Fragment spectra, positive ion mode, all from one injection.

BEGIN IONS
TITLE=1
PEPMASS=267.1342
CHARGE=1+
267.1337 18 C13H19N2O4+ (precursor)
250.1074 24 C13H16NO4+
221.1287 8 C12H17N2O2+
138.0914 22 C8H12NO+
130.0499 18 C5H8NO3+
121.0648 100 C8H9O+
84.0446 12 C4H6NO+
END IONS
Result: [M+H]+ of C13H18N2O4, probably gamma-glutamyltyramine, NC(CCC(=O)NCCc1ccc(O)cc1)C(=O)O. Elutes at 55 s.
Chance of each structure for C13H18N2O4 [M+H]+: gamma-glutamyltyramine, NC(CCC(=O)NCCc1ccc(O)cc1)C(=O)O: 0.72; NC(=O)CCC(NCCc1ccc(O)cc1)C(=O)O: 0.03; not listed: 0.25

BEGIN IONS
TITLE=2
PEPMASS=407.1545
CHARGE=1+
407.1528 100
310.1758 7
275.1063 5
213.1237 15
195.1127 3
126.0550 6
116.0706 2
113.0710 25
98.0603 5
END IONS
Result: Tentative composition C15H28NaO11+. This ion alone may not settle the call. Elutes at 32 s.

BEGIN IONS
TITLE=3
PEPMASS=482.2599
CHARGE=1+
419.1850 28
307.1322 100
180.0656 15 C9H10NO3+
153.1275 66 C10H17O+
149.0745 48
145.0500 18 C6H9O4+
141.0549 26 C7H9O3+
135.1170 53 C10H15+
117.0549 19 C5H9O3+
107.0855 24 C8H11+
97.0651 14 C6H9O+
97.0285 20 C5H5O2+
93.0700 29 C7H9+
85.0286 25 C4H5O2+
END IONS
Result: Likely formula C21H36O11 ([M+NH4]+, ion C21H40NO11+). Elutes at 139 s.

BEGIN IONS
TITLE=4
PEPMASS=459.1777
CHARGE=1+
459.1772 100 C18H32N2NaO8S+ (precursor)
441.1671 1 C18H30N2NaO7S+
385.1427 6 C17H25N2O6S+
385.1040 1 C14H22N2NaO7S+
343.1302 16 C13H24N2NaO5S+
329.1143 5 C12H22N2NaO5S+
325.1190 1 C13H22N2NaO4S+
301.1190 13
283.1084 2 C11H20N2NaO3S+
269.0563 1 C9H14N2NaO4S+
267.1308 1 C11H20N2NaO4+
213.0671 2
171.0565 1 C5H12N2NaOS+
END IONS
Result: Likely formula C18H32N2O8S ([M+Na]+, ion C18H32N2NaO8S+). Elutes at 140 s.

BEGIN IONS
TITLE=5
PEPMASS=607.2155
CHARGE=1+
607.2141 100 C31H36NaO11+ (precursor)
445.1609 4 C25H26NaO6+
385.1385 3
383.1638 3
343.1340 15 C23H19O3+
301.1203 16 C19H18NaO2+
270.8917 3
171.8210 2
109.9550 2
91.9779 2
END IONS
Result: Tentative composition C31H36NaO11+. Elutes at 103 s.

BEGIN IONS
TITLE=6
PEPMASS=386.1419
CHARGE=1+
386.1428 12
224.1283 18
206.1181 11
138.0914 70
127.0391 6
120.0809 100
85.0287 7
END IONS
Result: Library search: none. Formula candidates: C15H25NNaO9+ 0.24. Small ions: 138.0914 C8H12NO+, 127.0391 C6H7O3+, 120.0809 C8H10N+, 85.0287 C4H5O2+. Often a marker: 120.0809 (phenylalanine immonium); isomers are possible. Elutes at 35 s.

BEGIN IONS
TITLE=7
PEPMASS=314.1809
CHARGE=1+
135.1016 100 C6H15O3+
117.0910 15 C6H13O2+
89.0598 20 C4H9O2+
85.0285 7 C4H5O2+
END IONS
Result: Tentative composition C12H28NO8+. Elutes at 38 s.

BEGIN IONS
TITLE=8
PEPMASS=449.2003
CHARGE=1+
449.1994 100 C18H34NaO11+ (precursor)
377.1782 36 C15H30NaO9+
287.1466 12 C12H24NaO6+
215.1264 4 C9H20NaO4+
END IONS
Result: Tentative composition C18H34NaO11+. Elutes at 130 s.
Chance of each structure for C18H34O11 [M+Na]+: O=C(O)CCOCCOCCOCCOCCOCCOCCOCCC(=O)O: 0.13; not listed: 0.87

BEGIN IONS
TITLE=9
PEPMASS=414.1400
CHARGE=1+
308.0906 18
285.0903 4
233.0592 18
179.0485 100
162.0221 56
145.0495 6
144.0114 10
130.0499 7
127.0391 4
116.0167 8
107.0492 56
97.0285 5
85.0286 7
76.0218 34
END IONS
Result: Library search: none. Formula candidates: C19H28NO5S2+ 0.13. Small ions: 130.0499 C5H8NO3+, 107.0492 C7H7O+, 97.0285 C5H5O2+, 85.0286 C4H5O2+. Elutes at 94 s.

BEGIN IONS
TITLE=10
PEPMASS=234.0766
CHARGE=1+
206.0814 40 C11H12NO3+
188.0706 29 C11H10NO2+
146.0602 15 C9H8NO+
133.0647 5 C9H9O+
120.0809 100 C8H10N+
118.0652 8 C8H8N+
END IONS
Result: Tentatively n-carboxyacetyl-d-phenylalanine, O=C(O)CC(=O)NC(Cc1ccccc1)C(=O)O (C12H13NO5, [M+H-H2O]+). Class: Carboxylic acids and derivatives. Elutes at 132 s.
Chance of each structure for C12H13NO5 [M+H-H2O]+: n-carboxyacetyl-d-phenylalanine, O=C(O)CC(=O)NC(Cc1ccccc1)C(=O)O: 0.53; not listed: 0.47

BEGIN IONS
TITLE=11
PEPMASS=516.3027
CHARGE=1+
516.3024 28 C22H46NO12+ (precursor)
177.1488 100 C9H21O3+
159.1372 12 C9H19O2+
145.0495 6 C6H9O4+
127.0388 15 C6H7O3+
105.0183 5 C3H5O4+
101.0962 26 C6H13O+
97.0286 6 C5H5O2+
85.0286 20 C4H5O2+
END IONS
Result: Likely formula C22H42O12 ([M+NH4]+, ion C22H46NO12+). Elutes at 137 s.

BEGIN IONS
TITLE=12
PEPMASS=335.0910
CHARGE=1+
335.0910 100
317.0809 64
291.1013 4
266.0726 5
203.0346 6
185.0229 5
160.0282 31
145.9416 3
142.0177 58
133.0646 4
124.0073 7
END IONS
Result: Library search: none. Formula candidates: C15H16ClN4O3+ 0.22; C14H16N4O4P+ 0.09. Neutral losses: H2O to 317.0809. Elutes at 87 s.

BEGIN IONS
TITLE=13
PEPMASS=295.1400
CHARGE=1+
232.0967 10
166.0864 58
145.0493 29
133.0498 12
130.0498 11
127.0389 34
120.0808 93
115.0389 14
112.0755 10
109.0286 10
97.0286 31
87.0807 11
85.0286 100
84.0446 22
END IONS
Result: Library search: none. Formula candidates: C13H19N4O4+ 0.38. Small ions: 133.0498 C5H9O4+, 130.0498 C5H8NO3+, 120.0808 C8H10N+, 115.0389 C5H7O3+, 109.0286 C6H5O2+, 97.0286 C5H5O2+, 87.0807 C5H11O+, 85.0286 C4H5O2+, 84.0446 C4H6NO+. Often a marker: 120.0808 (phenylalanine immonium), 84.0446 (glutamate or glutamine fragment); isomers are possible. Elutes at 91 s.

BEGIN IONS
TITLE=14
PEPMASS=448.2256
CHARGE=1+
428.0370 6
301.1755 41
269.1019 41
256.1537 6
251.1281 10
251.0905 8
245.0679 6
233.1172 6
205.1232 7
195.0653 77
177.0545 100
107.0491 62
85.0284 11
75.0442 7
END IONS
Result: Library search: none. Formula: undetermined. Small ions: 107.0491 C7H7O+, 85.0284 C4H5O2+, 75.0442 C3H7O2+. Elutes at 114 s.

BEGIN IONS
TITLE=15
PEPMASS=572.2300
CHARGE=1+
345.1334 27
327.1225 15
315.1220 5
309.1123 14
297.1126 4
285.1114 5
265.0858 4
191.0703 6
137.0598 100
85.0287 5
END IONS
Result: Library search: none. Formula candidates: C33H34NO8+ 0.20. Elutes at 97 s.

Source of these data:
Source: Cucumis melo
Mass spectrometer: q-exactive
Sample: material: root; time: 45 days plant; treatment: seed bacterization with Bacillus subtilis 3610
Data set: Bacterized plants 2 - control and 3610
Accession: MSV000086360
